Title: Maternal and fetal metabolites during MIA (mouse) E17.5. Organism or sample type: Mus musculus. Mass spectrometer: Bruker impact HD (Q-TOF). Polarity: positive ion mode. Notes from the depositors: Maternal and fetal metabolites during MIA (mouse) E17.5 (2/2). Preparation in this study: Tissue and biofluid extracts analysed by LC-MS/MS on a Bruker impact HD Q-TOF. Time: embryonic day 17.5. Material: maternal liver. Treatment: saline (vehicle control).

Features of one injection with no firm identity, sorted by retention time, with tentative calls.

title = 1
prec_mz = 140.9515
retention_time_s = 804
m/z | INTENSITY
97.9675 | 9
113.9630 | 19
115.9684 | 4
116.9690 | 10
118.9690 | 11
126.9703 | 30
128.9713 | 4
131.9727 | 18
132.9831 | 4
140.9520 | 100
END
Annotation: Likely inorganic or metal-containing ion.

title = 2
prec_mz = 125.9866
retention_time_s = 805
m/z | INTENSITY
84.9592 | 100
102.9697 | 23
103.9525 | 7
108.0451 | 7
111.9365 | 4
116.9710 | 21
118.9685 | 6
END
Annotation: Likely inorganic or metal-containing ion.

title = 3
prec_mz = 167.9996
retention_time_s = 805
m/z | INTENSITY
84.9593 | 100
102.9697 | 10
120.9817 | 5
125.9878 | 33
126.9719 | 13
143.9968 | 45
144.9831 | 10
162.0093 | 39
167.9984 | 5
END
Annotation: Likely inorganic or metal-containing ion.

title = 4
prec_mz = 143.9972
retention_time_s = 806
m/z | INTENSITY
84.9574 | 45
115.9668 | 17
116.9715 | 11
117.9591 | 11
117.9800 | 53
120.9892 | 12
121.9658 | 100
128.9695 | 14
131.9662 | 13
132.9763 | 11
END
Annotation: Likely inorganic or metal-containing ion.

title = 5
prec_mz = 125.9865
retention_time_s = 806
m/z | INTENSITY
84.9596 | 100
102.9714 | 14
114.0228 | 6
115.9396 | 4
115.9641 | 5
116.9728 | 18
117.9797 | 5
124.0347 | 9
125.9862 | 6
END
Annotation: Likely inorganic or metal-containing ion.

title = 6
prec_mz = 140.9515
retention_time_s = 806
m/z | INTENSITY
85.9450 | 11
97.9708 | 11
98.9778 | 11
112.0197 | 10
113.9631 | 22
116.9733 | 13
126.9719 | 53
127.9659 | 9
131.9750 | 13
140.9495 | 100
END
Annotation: Likely inorganic or metal-containing ion.

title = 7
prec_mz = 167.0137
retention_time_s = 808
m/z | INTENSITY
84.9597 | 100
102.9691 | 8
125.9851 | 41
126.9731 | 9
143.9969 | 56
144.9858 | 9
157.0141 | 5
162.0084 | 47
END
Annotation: Likely inorganic or metal-containing ion.

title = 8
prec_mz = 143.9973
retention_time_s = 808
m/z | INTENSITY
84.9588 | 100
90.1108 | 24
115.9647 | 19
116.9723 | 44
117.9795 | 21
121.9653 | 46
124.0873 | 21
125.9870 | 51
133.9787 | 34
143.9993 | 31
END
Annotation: Likely inorganic or metal-containing ion.

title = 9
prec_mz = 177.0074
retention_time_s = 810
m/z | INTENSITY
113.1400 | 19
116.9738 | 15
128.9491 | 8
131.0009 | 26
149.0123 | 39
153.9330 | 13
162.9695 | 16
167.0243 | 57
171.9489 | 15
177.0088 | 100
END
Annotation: Likely metal adduct ion. This scan alone may not settle the call.

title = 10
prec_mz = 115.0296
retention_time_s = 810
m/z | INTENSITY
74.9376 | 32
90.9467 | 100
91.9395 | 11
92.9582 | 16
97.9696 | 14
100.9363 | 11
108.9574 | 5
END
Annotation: Likely inorganic or metal-containing ion. This scan alone may not settle the call.

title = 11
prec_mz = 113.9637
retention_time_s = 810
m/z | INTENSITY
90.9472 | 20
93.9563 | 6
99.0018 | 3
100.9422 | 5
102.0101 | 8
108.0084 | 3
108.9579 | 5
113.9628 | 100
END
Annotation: Likely inorganic or metal-containing ion.

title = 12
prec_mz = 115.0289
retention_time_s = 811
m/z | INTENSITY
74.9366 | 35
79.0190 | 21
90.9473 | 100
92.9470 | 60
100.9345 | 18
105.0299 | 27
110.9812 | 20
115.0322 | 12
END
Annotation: Likely inorganic or metal-containing ion. This scan alone may not settle the call.

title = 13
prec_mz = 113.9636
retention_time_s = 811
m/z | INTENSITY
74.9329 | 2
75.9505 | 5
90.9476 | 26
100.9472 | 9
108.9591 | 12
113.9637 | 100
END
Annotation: Reads as iron adduct ion (FeC2H4NO+). This scan alone may not settle the call.

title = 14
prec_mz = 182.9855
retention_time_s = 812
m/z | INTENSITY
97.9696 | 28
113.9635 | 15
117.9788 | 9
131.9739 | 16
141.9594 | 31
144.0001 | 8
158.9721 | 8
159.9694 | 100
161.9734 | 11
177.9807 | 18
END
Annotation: Likely inorganic or metal-containing ion.

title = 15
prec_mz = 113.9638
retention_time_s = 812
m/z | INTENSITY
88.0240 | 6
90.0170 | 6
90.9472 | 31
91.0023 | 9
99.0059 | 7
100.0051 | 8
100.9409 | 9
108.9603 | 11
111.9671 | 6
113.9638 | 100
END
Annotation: Reads as iron adduct ion (FeC2H4NO+). This scan alone may not settle the call.

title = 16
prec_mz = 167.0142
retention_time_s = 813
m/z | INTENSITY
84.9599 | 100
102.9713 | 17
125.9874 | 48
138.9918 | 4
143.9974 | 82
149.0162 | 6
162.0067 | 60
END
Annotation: Likely inorganic or metal-containing ion.

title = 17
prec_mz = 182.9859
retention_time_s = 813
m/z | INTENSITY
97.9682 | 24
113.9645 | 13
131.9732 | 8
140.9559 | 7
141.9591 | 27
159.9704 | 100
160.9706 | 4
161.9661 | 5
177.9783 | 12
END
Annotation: Likely inorganic or metal-containing ion.

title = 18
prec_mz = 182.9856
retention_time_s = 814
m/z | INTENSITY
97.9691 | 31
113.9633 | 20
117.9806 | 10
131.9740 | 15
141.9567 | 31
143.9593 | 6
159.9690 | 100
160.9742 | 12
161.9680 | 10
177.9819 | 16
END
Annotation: Likely inorganic or metal-containing ion.

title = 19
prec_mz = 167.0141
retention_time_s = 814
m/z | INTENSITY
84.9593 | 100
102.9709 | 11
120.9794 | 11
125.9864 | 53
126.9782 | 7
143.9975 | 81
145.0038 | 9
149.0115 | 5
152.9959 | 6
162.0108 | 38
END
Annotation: Likely inorganic or metal-containing ion.

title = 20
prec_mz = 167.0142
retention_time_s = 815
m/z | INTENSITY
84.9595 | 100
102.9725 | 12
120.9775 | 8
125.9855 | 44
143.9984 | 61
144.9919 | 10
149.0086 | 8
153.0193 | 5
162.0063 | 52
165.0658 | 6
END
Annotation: Likely inorganic or metal-containing ion.

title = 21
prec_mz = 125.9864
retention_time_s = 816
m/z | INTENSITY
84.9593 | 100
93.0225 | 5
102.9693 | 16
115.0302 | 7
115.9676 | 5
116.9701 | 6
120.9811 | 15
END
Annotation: Likely inorganic or metal-containing ion.

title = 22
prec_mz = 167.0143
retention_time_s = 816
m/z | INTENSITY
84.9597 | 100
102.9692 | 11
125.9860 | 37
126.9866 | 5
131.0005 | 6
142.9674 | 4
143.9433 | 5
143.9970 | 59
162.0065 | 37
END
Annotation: Likely inorganic or metal-containing ion.

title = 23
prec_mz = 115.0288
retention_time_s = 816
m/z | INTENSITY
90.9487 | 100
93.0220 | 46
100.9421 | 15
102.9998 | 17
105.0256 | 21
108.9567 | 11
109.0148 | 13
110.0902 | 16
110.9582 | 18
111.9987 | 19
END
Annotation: Likely inorganic or metal-containing ion. This scan alone may not settle the call.

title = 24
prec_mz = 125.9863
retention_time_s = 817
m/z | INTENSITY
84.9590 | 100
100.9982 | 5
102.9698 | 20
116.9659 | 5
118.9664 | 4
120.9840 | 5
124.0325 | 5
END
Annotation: Reads as calcium adduct ion (CaC3H4NO2+).

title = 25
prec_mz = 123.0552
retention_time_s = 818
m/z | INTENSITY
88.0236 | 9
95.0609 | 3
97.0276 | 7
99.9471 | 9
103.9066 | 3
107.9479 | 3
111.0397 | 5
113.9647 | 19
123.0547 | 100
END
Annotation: Best ion formula, uncertain: C6H7N2O+. This scan alone may not settle the call.

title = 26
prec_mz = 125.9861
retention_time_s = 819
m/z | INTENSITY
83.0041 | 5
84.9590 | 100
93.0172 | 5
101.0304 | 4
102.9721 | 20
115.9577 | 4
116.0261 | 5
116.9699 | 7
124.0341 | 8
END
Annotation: Reads as calcium adduct ion (CaC3H4NO2+).

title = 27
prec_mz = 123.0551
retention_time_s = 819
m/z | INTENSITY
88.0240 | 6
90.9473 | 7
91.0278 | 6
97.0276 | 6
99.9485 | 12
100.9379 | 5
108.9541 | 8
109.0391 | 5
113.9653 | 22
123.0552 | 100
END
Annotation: Best ion formula, uncertain: C6H7N2O+. This scan alone may not settle the call.

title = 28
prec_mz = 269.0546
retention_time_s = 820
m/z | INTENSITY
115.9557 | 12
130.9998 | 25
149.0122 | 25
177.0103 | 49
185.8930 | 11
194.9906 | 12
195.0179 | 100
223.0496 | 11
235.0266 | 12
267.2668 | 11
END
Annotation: Likely metal adduct ion. This scan alone may not settle the call.

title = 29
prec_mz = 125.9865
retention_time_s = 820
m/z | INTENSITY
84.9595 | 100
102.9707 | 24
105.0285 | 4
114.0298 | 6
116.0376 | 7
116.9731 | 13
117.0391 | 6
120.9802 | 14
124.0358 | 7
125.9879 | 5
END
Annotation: Likely inorganic or metal-containing ion.

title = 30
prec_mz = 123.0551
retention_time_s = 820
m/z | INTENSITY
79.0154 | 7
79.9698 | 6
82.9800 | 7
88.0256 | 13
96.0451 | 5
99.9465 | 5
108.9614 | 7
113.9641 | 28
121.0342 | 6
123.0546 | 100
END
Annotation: Best ion formula, uncertain: C6H7N2O+.

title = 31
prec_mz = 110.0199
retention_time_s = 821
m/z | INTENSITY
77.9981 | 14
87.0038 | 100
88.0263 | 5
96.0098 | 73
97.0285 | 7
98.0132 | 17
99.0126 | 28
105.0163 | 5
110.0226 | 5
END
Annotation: Reads as magnesium adduct ion (MgC2H7O2Na+). This scan alone may not settle the call.

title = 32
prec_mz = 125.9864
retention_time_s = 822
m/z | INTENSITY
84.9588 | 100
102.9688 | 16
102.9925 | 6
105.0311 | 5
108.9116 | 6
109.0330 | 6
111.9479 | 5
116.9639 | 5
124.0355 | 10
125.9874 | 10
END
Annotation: Reads as calcium adduct ion (CaC3H4NO2+).

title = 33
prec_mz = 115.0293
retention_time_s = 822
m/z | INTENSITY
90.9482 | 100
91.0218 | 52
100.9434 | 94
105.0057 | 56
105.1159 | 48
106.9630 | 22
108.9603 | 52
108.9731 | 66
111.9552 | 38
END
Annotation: Likely inorganic or metal-containing ion. This scan alone may not settle the call.

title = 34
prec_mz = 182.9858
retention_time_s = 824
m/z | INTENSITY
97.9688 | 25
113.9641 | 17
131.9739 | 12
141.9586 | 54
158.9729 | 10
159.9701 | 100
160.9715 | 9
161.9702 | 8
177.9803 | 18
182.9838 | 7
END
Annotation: Likely inorganic or metal-containing ion.
